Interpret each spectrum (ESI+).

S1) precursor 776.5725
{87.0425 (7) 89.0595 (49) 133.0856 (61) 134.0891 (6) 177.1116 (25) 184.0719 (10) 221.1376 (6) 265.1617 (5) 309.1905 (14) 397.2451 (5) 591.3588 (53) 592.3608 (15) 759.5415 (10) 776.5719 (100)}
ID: Tentative composition C38H82NO14+. Retention 3.4 min.
Chance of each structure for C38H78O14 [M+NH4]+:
0.42 CCCCCCCCCCCCOCCOCCOCCOCCOCCOCCOCCOCCOCCOCCOCCOCCOCCO
0.58 other
Assigned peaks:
89.0595 C4H9O2+
133.0856 C6H13O3+
177.1116 C8H17O4+
221.1376 C10H21O5+
309.1905 C14H29O7+
591.3588 C26H55O14+ loss of C12H27N
776.5719 C38H82NO14+ (precursor)

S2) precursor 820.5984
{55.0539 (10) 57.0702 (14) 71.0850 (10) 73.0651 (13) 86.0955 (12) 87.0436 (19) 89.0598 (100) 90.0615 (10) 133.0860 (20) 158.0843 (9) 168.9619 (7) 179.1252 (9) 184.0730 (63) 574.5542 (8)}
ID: Fragments with one fitting formula: 133.0860 C6H13O3+, 89.0598 C4H9O2+, 87.0436 C4H7O2+, 86.0955 C5H12N+, 73.0651 C4H9O+, 71.0850 C5H11+, 57.0702 C4H9+, 55.0539 C4H7+. Possible markers: 133.0860 (polyethylene glycol unit), 89.0598 (polyethylene glycol unit). Retention 3.4 min.

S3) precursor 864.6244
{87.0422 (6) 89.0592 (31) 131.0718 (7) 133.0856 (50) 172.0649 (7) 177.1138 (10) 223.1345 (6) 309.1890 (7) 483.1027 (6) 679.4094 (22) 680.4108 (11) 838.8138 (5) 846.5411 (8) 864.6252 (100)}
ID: Tentative composition C42H90NO16+. Retention 3.4 min.
Assigned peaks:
89.0592 C4H9O2+
133.0856 C6H13O3+
177.1138 C11H15NO+•
223.1345 C16H17N+•
309.1890 C14H29O7+
679.4094 C30H63O16+ loss of C12H27N
864.6252 C42H90NO16+ (precursor)

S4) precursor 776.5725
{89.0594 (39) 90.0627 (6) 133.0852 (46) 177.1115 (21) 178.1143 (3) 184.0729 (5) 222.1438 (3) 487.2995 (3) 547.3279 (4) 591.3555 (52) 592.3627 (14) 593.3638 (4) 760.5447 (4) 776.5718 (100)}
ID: Tentative composition C38H82NO14+. Retention 3.4 min.
Chance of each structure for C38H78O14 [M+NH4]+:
0.42 CCCCCCCCCCCCOCCOCCOCCOCCOCCOCCOCCOCCOCCOCCOCCOCCOCCO
0.58 other
Assigned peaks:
89.0594 C4H9O2+
133.0852 C6H13O3+
177.1115 C8H17O4+
591.3555 C26H55O14+ loss of C12H27N
760.5447 C37H78NO14+ loss of CH4
776.5718 C38H82NO14+ (precursor)

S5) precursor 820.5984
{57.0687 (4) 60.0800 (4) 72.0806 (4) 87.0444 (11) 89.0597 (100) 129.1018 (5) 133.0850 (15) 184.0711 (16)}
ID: Tentative composition C40H86NO15+. Retention 3.4 min.
Chance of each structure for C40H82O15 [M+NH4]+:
0.33 CCCCCCCCCCCCOCCOCCOCCOCCOCCOCCOCCOCCOCCOCCOCCOCCOCCOCCO
0.67 other
Assigned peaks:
87.0444 C4H7O2+
89.0597 C4H9O2+
133.0850 C6H13O3+

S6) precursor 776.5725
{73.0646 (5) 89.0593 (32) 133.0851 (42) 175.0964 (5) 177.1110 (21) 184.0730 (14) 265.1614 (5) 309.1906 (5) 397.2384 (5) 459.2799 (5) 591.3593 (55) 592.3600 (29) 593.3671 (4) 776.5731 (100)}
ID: Tentative composition C38H82NO14+. Retention 3.4 min.
Chance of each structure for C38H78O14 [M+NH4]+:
0.42 CCCCCCCCCCCCOCCOCCOCCOCCOCCOCCOCCOCCOCCOCCOCCOCCOCCO
0.58 other
Assigned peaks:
73.0646 C4H9O+
89.0593 C4H9O2+
133.0851 C6H13O3+
175.0964 C8H15O4+
309.1906 C14H29O7+
397.2384 C25H33O4+
459.2799 C20H43O11+
591.3593 C26H55O14+ loss of C12H27N
776.5731 C38H82NO14+ (precursor)

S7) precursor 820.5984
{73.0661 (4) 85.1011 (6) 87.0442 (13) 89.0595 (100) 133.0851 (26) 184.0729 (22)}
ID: Ion C40H86NO15+, likely [M+NH4]+ of C40H82O15; structure open. A better scan would help confirm this. Retention 3.4 min.
Chance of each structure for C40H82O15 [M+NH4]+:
0.19 CCCCCCCCCCCCOCCOCCOCCOCCOCCOCCOCCOCCOCCOCCOCCOCCOCCOCCO
0.81 other
Assigned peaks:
85.1011 C6H13+
87.0442 C4H7O2+
89.0595 C4H9O2+
133.0851 C6H13O3+

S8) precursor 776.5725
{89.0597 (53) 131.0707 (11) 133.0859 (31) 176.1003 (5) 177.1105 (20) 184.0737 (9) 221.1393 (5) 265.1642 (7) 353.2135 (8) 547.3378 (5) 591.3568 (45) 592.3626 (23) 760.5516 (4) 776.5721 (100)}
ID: Tentative composition C38H82NO14+. Retention 3.4 min.
Chance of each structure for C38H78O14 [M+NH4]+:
0.42 CCCCCCCCCCCCOCCOCCOCCOCCOCCOCCOCCOCCOCCOCCOCCOCCOCCO
0.58 other
Assigned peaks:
89.0597 C4H9O2+
131.0707 C6H11O3+
133.0859 C6H13O3+
221.1393 C10H21O5+
265.1642 C12H25O6+
591.3568 C26H55O14+ loss of C12H27N
776.5721 C38H82NO14+ (precursor)

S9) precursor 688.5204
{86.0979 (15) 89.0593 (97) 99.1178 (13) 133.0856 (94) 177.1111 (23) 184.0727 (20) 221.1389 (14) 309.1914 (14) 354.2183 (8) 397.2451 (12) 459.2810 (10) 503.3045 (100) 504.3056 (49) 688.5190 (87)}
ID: Ion C34H74NO12+, likely [M+NH4]+ of C34H70O12; structure open. Class: Organooxygen compounds. Retention 3.4 min.
Assigned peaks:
89.0593 C4H9O2+
133.0856 C6H13O3+
177.1111 C8H17O4+
221.1389 C10H21O5+
309.1914 C14H29O7+
459.2810 C20H43O11+
503.3045 C22H47O12+ loss of C12H27N
688.5190 C34H74NO12+ (precursor)

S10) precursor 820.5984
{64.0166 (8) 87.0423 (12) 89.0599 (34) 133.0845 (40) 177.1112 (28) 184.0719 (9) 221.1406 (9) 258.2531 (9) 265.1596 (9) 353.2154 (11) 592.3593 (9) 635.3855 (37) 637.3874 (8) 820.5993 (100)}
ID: Tentative composition C40H86NO15+. A better scan would help confirm this. Retention 3.5 min.
Assigned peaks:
89.0599 C4H9O2+
177.1112 C8H17O4+
221.1406 C13H19NO2+•
265.1596 C19H21O+
353.2154 C16H33O8+
635.3855 C28H59O15+ loss of C12H27N
820.5993 C40H86NO15+ (precursor)

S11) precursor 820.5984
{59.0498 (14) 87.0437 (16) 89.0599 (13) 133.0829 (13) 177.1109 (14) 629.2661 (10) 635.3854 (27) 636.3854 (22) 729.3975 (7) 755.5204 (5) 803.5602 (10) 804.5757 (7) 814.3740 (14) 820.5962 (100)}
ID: Tentative composition C40H86NO15+. A better scan would help confirm this. Retention 3.5 min.

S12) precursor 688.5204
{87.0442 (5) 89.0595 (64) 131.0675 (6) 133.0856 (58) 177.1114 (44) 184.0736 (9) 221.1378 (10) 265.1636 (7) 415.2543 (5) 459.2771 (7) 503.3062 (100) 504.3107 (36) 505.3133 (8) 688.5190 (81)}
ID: Ion C34H74NO12+, likely [M+NH4]+ of C34H70O12; structure open. Retention 3.5 min.
Chance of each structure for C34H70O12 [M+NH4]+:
0.32 CCCCCCCCCCCCOCCOCCOCCOCCOCCOCCOCCOCCOCCOCCOCCO
0.04 CCCCCCCCCCC(C)OCCOCCOCCOCCOCCOCCOCCOCCOCCOCCOCCO (in silico)
0.64 other
Assigned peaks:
87.0442 C4H7O2+
89.0595 C4H9O2+
133.0856 C6H13O3+
177.1114 C8H17O4+
221.1378 C10H21O5+
265.1636 C12H25O6+
415.2543 C18H39O10+
459.2771 C20H43O11+
503.3062 C22H47O12+ loss of C12H27N
688.5190 C34H74NO12+ (precursor)

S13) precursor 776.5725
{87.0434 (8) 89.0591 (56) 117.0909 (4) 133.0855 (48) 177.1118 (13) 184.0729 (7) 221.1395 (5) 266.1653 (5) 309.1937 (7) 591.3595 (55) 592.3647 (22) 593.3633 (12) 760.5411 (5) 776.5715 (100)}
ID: Tentative composition C38H82NO14+. Retention 3.5 min.
Chance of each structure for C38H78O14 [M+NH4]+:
0.42 CCCCCCCCCCCCOCCOCCOCCOCCOCCOCCOCCOCCOCCOCCOCCOCCOCCO
0.58 other
Assigned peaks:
87.0434 C4H7O2+
89.0591 C4H9O2+
117.0909 C6H13O2+
133.0855 C6H13O3+
177.1118 C8H17O4+
309.1937 C17H27NO4+•
591.3595 C26H55O14+ loss of C12H27N
760.5411 C37H78NO14+ loss of CH4
776.5715 C38H82NO14+ (precursor)

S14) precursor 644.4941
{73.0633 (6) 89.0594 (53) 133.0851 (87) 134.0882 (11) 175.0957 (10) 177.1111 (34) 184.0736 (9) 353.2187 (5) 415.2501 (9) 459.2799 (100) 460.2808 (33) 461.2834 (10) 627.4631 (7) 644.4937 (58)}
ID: Ion C32H70NO11+, likely [M+NH4]+ of C32H66O11; structure open. Class: Organooxygen compounds. Retention 3.5 min.
Chance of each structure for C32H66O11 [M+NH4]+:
0.20 CCCCCCCCCCCCOCCOCCOCCOCCOCCOCCOCCOCCOCCOCCO
0.06 CC(C)CC(C)CC(CC(C)C)OCCOCCOCCOCCOCCOCCOCCOCCOCCOCCO
0.04 CCCCCCCCCCC(C)OCCOCCOCCOCCOCCOCCOCCOCCOCCOCCO (in silico)
0.70 other
Assigned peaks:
89.0594 C4H9O2+
133.0851 C6H13O3+
175.0957 C8H15O4+
177.1111 C8H17O4+
459.2799 C20H43O11+ loss of C12H27N
644.4937 C32H70NO11+ (precursor)

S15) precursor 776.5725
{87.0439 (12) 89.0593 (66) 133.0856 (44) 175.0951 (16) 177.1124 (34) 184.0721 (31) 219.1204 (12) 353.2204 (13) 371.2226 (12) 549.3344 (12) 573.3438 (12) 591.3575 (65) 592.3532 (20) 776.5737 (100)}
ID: Fragments with one fitting formula: 89.0593 C4H9O2+, 87.0439 C4H7O2+. Possible markers: 89.0593 (polyethylene glycol unit). Retention 3.5 min.

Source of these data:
Organism: Tunicata
Acquired on: 6545 Q-TOF LC/MS
Preparation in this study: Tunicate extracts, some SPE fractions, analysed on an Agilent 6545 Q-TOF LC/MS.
Method: Agilent 6545 Q-TOF LC/MS
Material: tunicate
Dataset: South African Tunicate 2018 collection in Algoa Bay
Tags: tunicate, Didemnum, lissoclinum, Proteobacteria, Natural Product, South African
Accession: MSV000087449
